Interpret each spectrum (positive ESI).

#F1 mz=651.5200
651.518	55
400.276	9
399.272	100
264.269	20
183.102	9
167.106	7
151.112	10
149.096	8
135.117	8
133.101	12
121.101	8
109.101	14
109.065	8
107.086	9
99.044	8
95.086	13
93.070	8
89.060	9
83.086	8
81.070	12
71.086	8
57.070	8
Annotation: Ranked ion formulas (unconfirmed): C39H71O7+ (89% of fragment height). Top candidate: [M+H]+ of C39H70O7. Assuming C39H71O7+: main product ions: 399.272 C22H39O6+, 183.102 C10H15O3+, 167.106 C10H15O2+, 151.112 C10H15O+, 149.096 C10H13O+, 135.117 C10H15+, 109.101 C8H13+, 109.065 C7H9O+, 107.086 C8H11+, 99.044 C5H7O2+, 95.086 C7H11+, 93.070 C7H9+, 83.086 C6H11+, 81.070 C6H9+, 71.086 C5H11+, 57.070 C4H9+. tR 403 s.

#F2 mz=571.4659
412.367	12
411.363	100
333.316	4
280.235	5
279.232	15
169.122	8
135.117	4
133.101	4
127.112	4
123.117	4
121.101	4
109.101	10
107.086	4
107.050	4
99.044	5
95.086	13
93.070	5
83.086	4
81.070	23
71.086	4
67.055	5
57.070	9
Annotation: By mass alone: 109.101 C8H13+, 95.086 C7H11+, 81.070 C6H9+, 57.070 C4H9+. Ranked ion formulas (unconfirmed): C32H63N2O6+ (96% of fragment height). tR 415 s.

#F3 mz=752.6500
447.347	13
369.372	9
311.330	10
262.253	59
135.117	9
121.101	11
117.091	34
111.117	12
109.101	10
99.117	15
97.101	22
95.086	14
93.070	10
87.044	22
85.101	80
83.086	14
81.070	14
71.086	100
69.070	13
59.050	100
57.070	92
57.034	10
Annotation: By mass alone: 135.117 C10H15+, 111.117 C8H15+, 109.101 C8H13+, 99.117 C7H15+, 97.101 C7H13+, 95.086 C7H11+, 93.070 C7H9+, 87.044 C4H7O2+, 85.101 C6H13+, 83.086 C6H11+, 81.070 C6H9+, 71.086 C5H11+, 69.070 C5H9+, 59.050 C3H7O+, 57.070 C4H9+, 57.034 C3H5O+. Ranked ion formulas (unconfirmed): C49H86NO4+ (100% of fragment height). tR 440 s.

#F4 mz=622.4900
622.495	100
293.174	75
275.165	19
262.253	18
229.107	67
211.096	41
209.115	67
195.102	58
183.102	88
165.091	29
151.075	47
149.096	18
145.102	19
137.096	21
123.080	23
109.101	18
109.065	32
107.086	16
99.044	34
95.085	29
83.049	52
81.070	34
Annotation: By mass alone: 145.102 C11H13+, 109.101 C8H13+, 107.086 C8H11+, 95.085 C7H11+, 81.070 C6H9+. tR 450 s.

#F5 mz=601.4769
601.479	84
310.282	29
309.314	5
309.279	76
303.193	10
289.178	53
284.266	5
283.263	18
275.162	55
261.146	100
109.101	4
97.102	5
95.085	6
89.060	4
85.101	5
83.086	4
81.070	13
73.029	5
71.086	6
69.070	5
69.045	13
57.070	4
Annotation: By mass alone: 95.085 C7H11+, 81.070 C6H9+, 71.086 C5H11+, 69.070 C5H9+, 69.045 C3H5N2+. Ranked ion formulas (unconfirmed): C33H65N2O7+ (90% of fragment height). tR 458 s.

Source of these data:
Organism or sample type: Homo sapiens
Mass spectrometer: Q Exactive
Run details: material: vagina; extract: ethanol-water (9:1); method: C18 positive ESI, Q Exactive; clinical group: healthy
Data set: Amerindians UrbanizationGradient
